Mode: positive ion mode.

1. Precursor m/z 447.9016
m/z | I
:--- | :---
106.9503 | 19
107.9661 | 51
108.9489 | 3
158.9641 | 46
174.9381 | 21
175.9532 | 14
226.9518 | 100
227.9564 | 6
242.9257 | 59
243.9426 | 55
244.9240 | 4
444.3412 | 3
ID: Likely inorganic or metal-containing ion. RT 667 s.

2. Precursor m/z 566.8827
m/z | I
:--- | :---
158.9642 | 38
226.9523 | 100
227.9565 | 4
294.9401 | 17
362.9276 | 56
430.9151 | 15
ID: Likely inorganic or metal-containing ion. RT 588 s.

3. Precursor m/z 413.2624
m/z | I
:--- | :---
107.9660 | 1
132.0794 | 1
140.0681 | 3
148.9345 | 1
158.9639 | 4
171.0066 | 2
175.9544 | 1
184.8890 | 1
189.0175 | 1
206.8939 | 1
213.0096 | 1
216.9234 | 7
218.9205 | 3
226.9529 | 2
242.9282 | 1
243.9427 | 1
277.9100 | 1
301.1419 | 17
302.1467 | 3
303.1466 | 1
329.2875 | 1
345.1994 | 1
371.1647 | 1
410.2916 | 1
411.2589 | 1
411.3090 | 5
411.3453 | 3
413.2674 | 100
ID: [M+Na]+ of C24H38O4; a weak lead is Diisooctyl phthalate, CC(C)CCCCCOC(=O)c1ccccc1C(=O)OCCCCCC(C)C or something close to it. RT 602 s.

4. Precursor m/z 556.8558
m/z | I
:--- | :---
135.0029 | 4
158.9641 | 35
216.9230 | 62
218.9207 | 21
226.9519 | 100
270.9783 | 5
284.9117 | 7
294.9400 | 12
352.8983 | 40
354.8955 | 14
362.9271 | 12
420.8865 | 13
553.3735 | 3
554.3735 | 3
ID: Likely inorganic or metal-containing ion. RT 631 s.

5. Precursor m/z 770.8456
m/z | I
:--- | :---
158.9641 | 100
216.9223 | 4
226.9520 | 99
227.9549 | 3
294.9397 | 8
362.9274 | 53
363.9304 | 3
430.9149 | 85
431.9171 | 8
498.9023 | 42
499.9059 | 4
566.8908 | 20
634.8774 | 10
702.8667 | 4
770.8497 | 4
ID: Likely salt cluster ion: C11H7O18F6Na10+. RT 603 s.

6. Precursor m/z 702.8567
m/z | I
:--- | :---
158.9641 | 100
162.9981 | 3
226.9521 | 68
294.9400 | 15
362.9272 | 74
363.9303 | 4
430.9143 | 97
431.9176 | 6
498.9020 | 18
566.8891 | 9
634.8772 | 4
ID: Likely salt cluster ion: C10H6O16F6Na9+. RT 654 s.

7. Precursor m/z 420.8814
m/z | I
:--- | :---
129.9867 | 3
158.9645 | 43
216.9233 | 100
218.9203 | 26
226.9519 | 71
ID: Likely inorganic or metal-containing ion. RT 628 s.

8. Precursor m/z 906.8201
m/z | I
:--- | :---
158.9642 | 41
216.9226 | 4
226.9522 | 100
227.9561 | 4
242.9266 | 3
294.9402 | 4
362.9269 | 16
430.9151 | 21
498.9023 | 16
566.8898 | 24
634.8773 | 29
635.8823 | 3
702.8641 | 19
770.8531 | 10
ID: Likely salt cluster ion: C13H13O26Na14+. RT 607 s.

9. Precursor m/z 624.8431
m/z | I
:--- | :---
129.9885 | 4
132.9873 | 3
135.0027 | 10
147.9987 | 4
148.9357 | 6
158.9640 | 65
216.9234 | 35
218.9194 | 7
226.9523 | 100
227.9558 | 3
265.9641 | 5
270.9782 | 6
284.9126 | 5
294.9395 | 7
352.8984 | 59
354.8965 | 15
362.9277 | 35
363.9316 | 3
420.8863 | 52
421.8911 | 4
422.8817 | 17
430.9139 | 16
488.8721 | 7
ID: Likely inorganic or metal-containing ion. RT 641 s.

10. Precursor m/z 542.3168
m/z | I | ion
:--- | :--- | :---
95.0847 | 3 | C7H11+
104.1063 | 77 | C5H14NO+
105.1099 | 4 | 
146.9817 | 8 | C2H5NaO4P+
483.2487 | 48 | C23H41NaO7P+ (C3H9N lost)
484.2518 | 13 | 
538.3074 | 12 | 
539.3112 | 5 | 
542.3220 | 100 | C26H50NNaO7P+ precursor
ID: Ion C26H50NNaO7P+, likely [M+Na]+ of C26H50NO7P; structure open. Class: Glycerophospholipids. RT 386 s.

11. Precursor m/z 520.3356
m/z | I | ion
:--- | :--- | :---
124.9993 | 16 | C2H6O4P+
184.0733 | 100 | C5H15NO4P+
185.0767 | 6 | 
520.3395 | 16 | C26H51NO7P+ precursor
ID: Ion C26H51NO7P+, likely [M+H]+ of C26H50NO7P; structure open. Class: Glycerophospholipids. RT 379 s.

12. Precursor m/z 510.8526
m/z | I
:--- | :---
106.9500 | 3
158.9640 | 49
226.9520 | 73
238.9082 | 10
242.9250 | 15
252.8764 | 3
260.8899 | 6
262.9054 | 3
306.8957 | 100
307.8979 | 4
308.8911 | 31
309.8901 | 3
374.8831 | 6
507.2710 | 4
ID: Likely inorganic or metal-containing ion. RT 678 s.

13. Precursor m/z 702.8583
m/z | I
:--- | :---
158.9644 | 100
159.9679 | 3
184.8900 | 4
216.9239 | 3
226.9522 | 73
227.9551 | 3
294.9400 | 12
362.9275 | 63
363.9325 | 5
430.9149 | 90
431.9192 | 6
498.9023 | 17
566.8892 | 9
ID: Likely salt cluster ion: C10H6O16F6Na9+. RT 580 s.

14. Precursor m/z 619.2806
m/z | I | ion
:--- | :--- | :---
95.0853 | 1 | C7H11+
97.1002 | 1 | 
107.9662 | 1 | 
109.1005 | 3 | C8H13+
120.9662 | 1 | 
121.1002 | 1 | C9H13+
123.1152 | 1 | 
133.1008 | 1 | C10H13+
135.1167 | 1 | C10H15+
158.9643 | 1 | 
163.1492 | 1 | 
176.9922 | 3 | C3H7NaO5P+
195.0014 | 1 | 
203.0533 | 2 | C6H12NaO6+
226.9516 | 2 | 
265.0090 | 2 | C6H11NaO8P+
283.0187 | 5 | C6H13NaO9P+
301.1418 | 1 | 
331.9544 | 1 | 
337.2745 | 3 | C21H37O3+
377.2668 | 1 | C21H38NaO4+
439.2220 | 12 | C21H37NaO6P+
440.2251 | 1 | 
455.9881 | 1 | 
475.9911 | 1 | 
540.0045 | 1 | 
601.2772 | 1 | 
619.2848 | 100 | C27H49NaO12P+ precursor
ID: Tentatively the lipid LPI 18:2 (C27H49O12P, [M+Na]+). This scan alone may not settle the call. RT 426 s.

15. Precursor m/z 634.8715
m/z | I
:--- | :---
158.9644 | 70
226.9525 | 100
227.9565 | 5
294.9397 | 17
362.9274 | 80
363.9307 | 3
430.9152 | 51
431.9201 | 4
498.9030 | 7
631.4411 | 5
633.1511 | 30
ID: Likely inorganic or metal-containing ion. RT 585 s.

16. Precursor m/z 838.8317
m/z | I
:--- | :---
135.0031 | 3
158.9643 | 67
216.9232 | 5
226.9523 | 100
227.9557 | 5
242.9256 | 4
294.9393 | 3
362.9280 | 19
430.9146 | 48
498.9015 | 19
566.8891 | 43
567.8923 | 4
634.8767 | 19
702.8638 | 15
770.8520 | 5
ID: Likely salt cluster ion: C9H16O25P2Na11+. RT 595 s.

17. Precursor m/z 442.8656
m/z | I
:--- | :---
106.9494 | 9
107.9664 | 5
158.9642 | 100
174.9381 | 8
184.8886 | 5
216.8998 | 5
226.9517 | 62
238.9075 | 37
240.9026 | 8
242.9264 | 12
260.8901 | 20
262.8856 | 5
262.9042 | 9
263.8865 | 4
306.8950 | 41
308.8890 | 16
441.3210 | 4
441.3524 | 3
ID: Likely inorganic or metal-containing ion. RT 677 s.

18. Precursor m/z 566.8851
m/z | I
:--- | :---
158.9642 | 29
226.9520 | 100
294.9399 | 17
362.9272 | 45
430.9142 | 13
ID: Likely inorganic or metal-containing ion. RT 645 s.

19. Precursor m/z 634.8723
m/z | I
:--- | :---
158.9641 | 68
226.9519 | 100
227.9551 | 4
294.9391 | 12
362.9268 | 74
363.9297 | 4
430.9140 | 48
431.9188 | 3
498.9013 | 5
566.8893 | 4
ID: Likely inorganic or metal-containing ion. RT 671 s.

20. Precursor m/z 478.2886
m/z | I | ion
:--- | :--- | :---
98.9846 | 9 | H4O4P+
104.1061 | 9 | C5H14NO+
105.0693 | 4 | 
107.9684 | 4 | 
109.1001 | 8 | 
124.9982 | 4 | 
131.0487 | 4 | 
135.0013 | 14 | 
158.9644 | 7 | 
164.0084 | 4 | 
165.9246 | 4 | 
184.8886 | 5 | 
198.0534 | 4 | 
216.0636 | 4 | 
263.2371 | 4 | C18H31O+
270.9797 | 5 | 
306.2789 | 13 | C20H36NO+
317.2097 | 4 | 
337.2747 | 100 | 
338.2765 | 24 | 
415.1497 | 4 | 
433.2331 | 7 | 
456.2213 | 5 | 
460.2825 | 17 | C23H43NO6P+ (H2O lost)
461.2887 | 4 | 
466.3752 | 4 | 
476.2757 | 8 | 
478.2940 | 19 | C23H45NO7P+ precursor
ID: Probably LPE 18:2, C23H44NO7P, as [M+H]+. RT 384 s.

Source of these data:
Source: Tradescantia virginiana
Acquired on: maXis
Study design: Methanol extracts of Tradescantia virginiana aerial parts and roots were profiled by LC-MS. The data allow comparison of plant tissues.
Preparation in this study: Freeze-dried plant material extracted three times with methanol; analysed on a maXis QTOF mass spectrometer.
Material: root
Method: maXis QTOF
Extract: methanol
Title: Tradescantia virginiana aerial and root extracts
